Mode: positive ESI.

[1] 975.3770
m/z:84.0450 | intensity:73 | ion:C4H6NO+; m/z:126.0551 | intensity:290 | ion:C6H8NO2+; m/z:138.0550 | intensity:999 | ion:C7H8NO2+; m/z:144.0654 | intensity:117 | ion:C6H10NO3+;
m/z:168.0654 | intensity:336 | ion:C8H10NO3+; m/z:186.0760 | intensity:311 | ion:C8H12NO4+; m/z:204.0865 | intensity:667 | ion:C8H14NO5+; m/z:222.0968 | intensity:67 | ion:C8H16NO6+;
m/z:276.1081 | intensity:121 | ion:C11H18NO7+; m/z:479.1884 | intensity:64
Result: Tentatively CC(=O)NC1C(O)OC(CO)C(OC2OC(CO)C(OC3OC(CO)C(OC4OC(CO)C(O)C(OC(C)C(=O)O)C4NC(C)=O)C(O)C3NC(C)=O)C(OC(C)C(=O)O)C2NC(C)=O)C1O or a related isomer (C38H62N4O25, [M+H]+). Class: Organooxygen compounds. Confidence 0.51. Retention time: 1.2 min.
Chance of each structure for C38H62N4O25 [M+H]+: 0.31 CC(=O)NC1C(O)OC(CO)C(OC2OC(CO)C(OC3OC(CO)C(OC4OC(CO)C(O)C(OC(C)C(=O)O)C4NC(C)=O)C(O)C3NC(C)=O)C(OC(C)C(=O)O)C2NC(C)=O)C1O; 0.20 opyranose, CC(=O)NC1C(OC2C(CO)OC(OC3C(CO)OC(OC4C(CO)OC(O)C(NC(C)=O)C4OC(C)C(=O)O)C(NC(C)=O)C3O)C(NC(C)=O)C2OC(C)C(=O)O)OC(CO)C(O)C1O; 0.09 CC(=O)NC1C(O)OC(CO)C(OC2OC(CO)C(OC3OC(CO)C(OC4OC(CO)C(O)C(OC(=O)C(C)O)C4NC(C)=O)C(O)C3NC(C)=O)C(OC(=O)C(C)O)C2NC(C)=O)C1O; 0.40 none of these

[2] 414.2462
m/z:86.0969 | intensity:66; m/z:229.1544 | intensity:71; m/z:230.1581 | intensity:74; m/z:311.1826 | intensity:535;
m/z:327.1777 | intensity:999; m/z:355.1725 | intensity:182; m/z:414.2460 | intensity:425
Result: Neutral losses: C3H9N to 355.1725. Ranked ion formulas (unconfirmed): C19H37NNaO7+ (score 0.51, explains 69%); C25H36NO2S+ (score 0.23, explains 76%). The first would be C19H37NO7 as [M+Na]+. Under C19H37NNaO7+: main product ions: 355.1725 C16H28NaO7+, 327.1777 C15H28NaO6+, 311.1826 C15H28NaO5+, 86.0969 C5H12N+. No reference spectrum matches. Retention time: 4.6 min.

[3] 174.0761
m/z:100.0761 | intensity:200 | ion:C5H10NO+ (loss of C2H2O3); m/z:114.0553 | intensity:123 | ion:C5H8NO2+ (loss of C2H4O2); m/z:128.0708 | intensity:999 | ion:C6H10NO2+ (loss of CH2O2); m/z:174.0762 | intensity:113 | ion:C7H12NO4+ precursor
Result: C7H12NO4+; most likely C7H11NO4 as [M+H]+. No structure assigned. Class: Carboxylic acids and derivatives. Confidence 0.86. Retention time: 1.1 min.

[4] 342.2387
m/z:86.0970 | intensity:999 | ion:C5H12N+; m/z:116.0708 | intensity:828 | ion:C5H10NO2+; m/z:199.1803 | intensity:568 | ion:C11H23N2O+; m/z:227.1753 | intensity:147 | ion:C12H23N2O2+
Result: Tentatively Ile-Ile-Pro, CCC(C)C(N)C(=O)NC(C(=O)N1CCCC1C(=O)O)C(C)CC or a related isomer (C17H31N3O4, [M+H]+). Class: Carboxylic acids and derivatives. Confidence 0.53. Retention time: 3.8 min.
Chance of each structure for C17H31N3O4 [M+H]+: 0.25 Ile-Ile-Pro, CCC(C)C(N)C(=O)NC(C(=O)N1CCCC1C(=O)O)C(C)CC; 0.08 Ile-Leu-Pro, CCC(C)C(N)C(=O)NC(CC(C)C)C(=O)N1CCCC1C(=O)O; 0.05 Leu-Ile-Pro, CCC(C)C(NC(=O)C(N)CC(C)C)C(=O)N1CCCC1C(=O)O; 0.05 Leu-Leu-Pro, CC(C)CC(N)C(=O)NC(CC(C)C)C(=O)N1CCCC1C(=O)O; 0.57 none of these

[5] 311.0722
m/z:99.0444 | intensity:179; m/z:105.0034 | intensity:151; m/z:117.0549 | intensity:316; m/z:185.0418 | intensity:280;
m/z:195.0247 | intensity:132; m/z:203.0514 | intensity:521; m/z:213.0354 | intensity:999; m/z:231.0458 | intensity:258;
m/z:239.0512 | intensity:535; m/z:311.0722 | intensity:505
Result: Ranked ion formulas (unconfirmed): C9H15N2O10+ (score 0.90, explains 76%). The first would be C9H14N2O10 as [M+H]+. Under C9H15N2O10+: fragment formulas: 239.0512 C6H11N2O8+, 231.0458 C4H11N2O9+, 213.0354 C4H9N2O8+, 203.0514 C3H11N2O8+, 195.0247 C4H7N2O7+, 117.0549 C5H9O3+, 99.0444 C5H7O2+. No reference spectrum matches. Retention time: 1.4 min.

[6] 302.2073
m/z:86.0970 | intensity:999 | ion:C5H12N+; m/z:132.1020 | intensity:100 | ion:C6H14NO2+; m/z:143.1180 | intensity:117 | ion:C7H15N2O+; m/z:171.1127 | intensity:133 | ion:C8H15N2O2+;
m/z:189.1233 | intensity:130 | ion:C8H17N2O3+
Result: C14H28N3O4+; most likely C14H27N3O4 as [M+H]+. No structure assigned. Class: Carboxylic acids and derivatives. Confidence 0.90. Retention time: 4.1 min.
Chance of each structure for C14H27N3O4 [M+H]+: 0.42 CC(C)CC(N)C(=O)NCC(=O)NC(CC(C)C)C(=O)O; 0.07 Leu-Gly-Ile, CCC(C)C(NC(=O)CNC(=O)C(N)CC(C)C)C(=O)O; 0.05 Gly-Leu-Leu, CC(C)CC(NC(=O)C(CC(C)C)NC(=O)CN)C(=O)O; 0.05 Ile-Gly-Leu, CCC(C)C(N)C(=O)NCC(=O)NC(CC(C)C)C(=O)O; 0.04 Gly-Ile-Ile, CCC(C)C(NC(=O)C(NC(=O)CN)C(C)CC)C(=O)O; 0.37 none of these

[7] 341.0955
m/z:80.9484 | intensity:340; m/z:82.9456 | intensity:108; m/z:89.1079 | intensity:766 | ion:C4H13N2+; m/z:90.9772 | intensity:112;
m/z:116.0710 | intensity:100 | ion:C5H10NO2+; m/z:137.0457 | intensity:999; m/z:152.0322 | intensity:159 | ion:C5H7NNaO3+; m/z:170.0424 | intensity:193 | ion:C5H9NNaO4+;
m/z:212.0534 | intensity:280 | ion:C7H11NNaO5+; m/z:341.0952 | intensity:693 | ion:C12H18N2NaO8+ precursor
Result: Tentatively CC(=O)NC(CCC(=O)O)C(=O)NC(CCC(=O)O)C(=O)O or a related isomer (C12H18N2O8, [M+Na]+). Class: Carboxylic acids and derivatives. Another ion of the same compound would help confirm this. Confidence 0.62. Retention time: 1.1 min.

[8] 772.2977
m/z:84.0449 | intensity:142 | ion:C4H6NO+; m/z:126.0552 | intensity:522 | ion:C6H8NO2+; m/z:138.0549 | intensity:999 | ion:C7H8NO2+; m/z:144.0656 | intensity:110 | ion:C6H10NO3+;
m/z:168.0651 | intensity:261 | ion:C8H10NO3+; m/z:186.0754 | intensity:326 | ion:C8H12NO4+; m/z:204.0871 | intensity:107 | ion:C8H14NO5+; m/z:276.1074 | intensity:829 | ion:C11H18NO7+;
m/z:294.1195 | intensity:56 | ion:C11H20NO8+; m/z:610.6507 | intensity:54
Result: C30H50N3O20+; most likely C30H49N3O20 as [M+H]+. No structure assigned. Class: Organooxygen compounds. Confidence 0.85. Retention time: 1.3 min.
Chance of each structure for C30H49N3O20 [M+H]+: 0.47 CC(=O)NC1C(OC2C(CO)OC(O)C(NC(C)=O)C2OC(C)C(=O)O)OC(CO)C(OC2OC(CO)C(O)C(OC(C)C(=O)O)C2NC(C)=O)C1O; 0.04 CC(=O)NC1C(OC2C(CO)OC(OC3C(CO)OC(O)C(NC(C)=O)C3OC(C)C(=O)O)C(NC(C)=O)C2OC(C)C(=O)O)OC(CO)C(O)C1O (in silico); 0.49 none of these

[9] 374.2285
m/z:86.0970 | intensity:999 | ion:C5H12N+; m/z:130.0502 | intensity:33; m/z:148.0605 | intensity:139 | ion:C5H10NO4+; m/z:199.1805 | intensity:554 | ion:C11H23N2O+;
m/z:227.1751 | intensity:175 | ion:C12H23N2O2+; m/z:261.1446 | intensity:105 | ion:C11H21N2O5+
Result: Tentatively Ile-Leu-Glu, CCC(C)C(N)C(=O)NC(CC(C)C)C(=O)NC(CCC(=O)O)C(=O)O or a related isomer (C17H31N3O6, [M+H]+). Confidence 0.51. Retention time: 3.2 min.
Chance of each structure for C17H31N3O6 [M+H]+: 0.06 Ile-Ile-Glu, CCC(C)C(N)C(=O)NC(C(=O)NC(CCC(=O)O)C(=O)O)C(C)CC; 0.06 Leu-Leu-Glu, CC(C)CC(N)C(=O)NC(CC(C)C)C(=O)NC(CCC(=O)O)C(=O)O; 0.05 Ile-Leu-Glu, CCC(C)C(N)C(=O)NC(CC(C)C)C(=O)NC(CCC(=O)O)C(=O)O; 0.83 none of these

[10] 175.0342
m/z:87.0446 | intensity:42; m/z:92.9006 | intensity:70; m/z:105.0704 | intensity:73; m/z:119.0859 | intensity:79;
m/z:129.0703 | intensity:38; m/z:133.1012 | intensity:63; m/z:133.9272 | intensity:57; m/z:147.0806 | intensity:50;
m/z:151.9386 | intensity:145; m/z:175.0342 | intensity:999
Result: No confident formula. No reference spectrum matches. Retention time: 3.0 min.

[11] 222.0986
m/z:165.0646 | intensity:999 | ion:C6H7N5O+•; m/z:166.0723 | intensity:126 | ion:C6H8N5O+ (loss of C3H4O); m/z:222.0984 | intensity:354 | ion:C9H12N5O2+ precursor
Result: [M+H]+ of C9H11N5O2; best candidate, uncertain: Isosepiapterin, CCC(=O)C1=Nc2c([nH]c(N)nc2=O)NC1. Class: Pteridines and derivatives. Confidence 0.54. Retention time: 2.9 min.
Chance of each structure: 0.54 Isosepiapterin, CCC(=O)C1=Nc2c([nH]c(N)nc2=O)NC1 as [M+H]+; 0.03 Dihydrobiopterin, CC(O)C(O)C1=Nc2c([nH]c(N)nc2=O)NC1 as [M+H-H2O]+; 0.43 none of these

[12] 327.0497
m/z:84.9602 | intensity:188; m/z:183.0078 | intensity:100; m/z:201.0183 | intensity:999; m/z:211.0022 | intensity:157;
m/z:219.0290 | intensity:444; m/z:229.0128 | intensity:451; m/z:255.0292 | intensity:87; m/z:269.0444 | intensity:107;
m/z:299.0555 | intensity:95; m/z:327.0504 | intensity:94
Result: Reads as metal adduct ion. Confidence 0.68. Retention time: 1.4 min.

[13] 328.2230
m/z:86.0970 | intensity:751 | ion:C5H12N+; m/z:116.0708 | intensity:999 | ion:C5H10NO2+; m/z:185.1647 | intensity:564 | ion:C10H21N2O+; m/z:213.1598 | intensity:212 | ion:C11H21N2O2+;
m/z:215.1392 | intensity:31
Result: Tentatively Leu-Val-Pro, CC(C)CC(N)C(=O)NC(C(=O)N1CCCC1C(=O)O)C(C)C or a related isomer (C16H29N3O4, [M+H]+). Class: Carboxylic acids and derivatives. Confidence 0.52. Retention time: 3.1 min.
Chance of each structure for C16H29N3O4 [M+H]+: 0.10 Ile-Val-Pro, CCC(C)C(N)C(=O)NC(C(=O)N1CCCC1C(=O)O)C(C)C; 0.08 Val-Ile-Pro, CCC(C)C(NC(=O)C(N)C(C)C)C(=O)N1CCCC1C(=O)O; 0.06 Leu-Val-Pro, CC(C)CC(N)C(=O)NC(C(=O)N1CCCC1C(=O)O)C(C)C; 0.04 Val-Leu-Pro, CC(C)CC(NC(=O)C(N)C(C)C)C(=O)N1CCCC1C(=O)O; 0.72 none of these

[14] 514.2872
m/z:86.0970 | intensity:999 | ion:C5H12N+; m/z:116.0708 | intensity:190 | ion:C5H10NO2+; m/z:159.0761 | intensity:214 | ion:C6H11N2O3+; m/z:187.0714 | intensity:498 | ion:C7H11N2O4+;
m/z:215.1394 | intensity:118 | ion:C10H19N2O3+; m/z:255.1342 | intensity:97 | ion:C12H19N2O4+; m/z:272.1611 | intensity:70 | ion:C12H22N3O4+; m/z:300.1554 | intensity:766 | ion:C13H22N3O5+;
m/z:300.1900 | intensity:37; m/z:399.2239 | intensity:108 | ion:C18H31N4O6+
Result: Best ion formula, uncertain: C23H40N5O8+. Confidence 0.84. Retention time: 4.2 min.

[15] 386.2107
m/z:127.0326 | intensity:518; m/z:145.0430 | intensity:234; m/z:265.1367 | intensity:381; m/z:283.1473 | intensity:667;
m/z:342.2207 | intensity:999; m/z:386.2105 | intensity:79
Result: Neutral losses: CO2 to 342.2207. Ranked ion formulas (unconfirmed): C18H32N3O4S+ (score 0.81, explains 87%). The first would be C18H31N3O4S as [M+H]+. Under C18H32N3O4S+: assigned ions: 342.2207 C17H32N3O2S+, 283.1473 C14H23N2O2S+, 265.1367 C14H21N2OS+, 145.0430 C5H9N2OS+, 127.0326 C5H7N2S+. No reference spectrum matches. Retention time: 4.0 min.

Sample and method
Source given for the study: environmental samples
Instrument: Q Exactive
Preparation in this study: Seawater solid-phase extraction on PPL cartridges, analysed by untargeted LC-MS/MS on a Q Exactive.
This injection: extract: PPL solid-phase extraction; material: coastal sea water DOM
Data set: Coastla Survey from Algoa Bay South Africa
